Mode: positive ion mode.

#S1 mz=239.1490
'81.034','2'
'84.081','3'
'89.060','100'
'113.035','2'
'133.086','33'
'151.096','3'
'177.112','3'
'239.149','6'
Likely pentaethylene glycol, OCCOCCOCCOCCOCCO (C10H22O6, [M+H]+). Class: Organooxygen compounds. Energy setting: 27.5.
Structure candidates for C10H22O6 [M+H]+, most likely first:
0.84 pentaethylene glycol, OCCOCCOCCOCCOCCO
0.16 not listed
Annotated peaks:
89.060 C4H9O2+ (loss of C6H14O4)
133.086 C6H13O3+ (loss of C4H10O3)
239.149 C10H23O6+ (precursor)

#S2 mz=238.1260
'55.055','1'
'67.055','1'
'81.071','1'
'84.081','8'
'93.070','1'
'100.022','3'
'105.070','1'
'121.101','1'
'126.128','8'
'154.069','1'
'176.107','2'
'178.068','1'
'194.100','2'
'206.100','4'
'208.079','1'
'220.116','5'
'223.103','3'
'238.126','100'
Likely formula C13H19NOS ([M+H]+, ion C13H20NOS+). Energy setting: 27.5.
Annotated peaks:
55.055 C4H7+ (loss of C9H13NOS)
67.055 C5H7+ (loss of C8H13NOS)
81.071 C6H9+ (loss of C7H11NOS)
84.081 C5H10N+ (loss of C8H10OS)
93.070 C7H9+ (loss of C6H11NOS)
100.022 C4H6NS+ (loss of C9H14O)
105.070 C8H9+ (loss of C5H11NOS)
121.101 C9H13+ (loss of C4H7NOS)
126.128 C8H16N+ (loss of C5H4OS)
154.069 C8H12NS+ (loss of C5H8O)
176.107 C11H14NO+ (loss of C2H6S)
178.068 C10H12NS+ (loss of C3H8O)
194.100 C11H16NS+ (loss of C2H4O)
206.100 C12H16NS+ (loss of CH4O)
208.079 C11H14NOS+ (loss of C2H6)
220.116 C13H18NS+ (loss of H2O)
223.103 C12H17NOS+•
238.126 C13H20NOS+ (precursor)

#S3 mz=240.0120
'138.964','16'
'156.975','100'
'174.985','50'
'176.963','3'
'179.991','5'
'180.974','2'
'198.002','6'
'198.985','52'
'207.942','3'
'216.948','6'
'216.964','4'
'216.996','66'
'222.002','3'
Likely inorganic or metal-containing ion. Energy setting: 27.5.

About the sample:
Organism listed for the study: Punica granatum
Instrument: Q Exactive
Dataset: Reference metabolome of Punica granatum, several tissues, redundant spectra removed
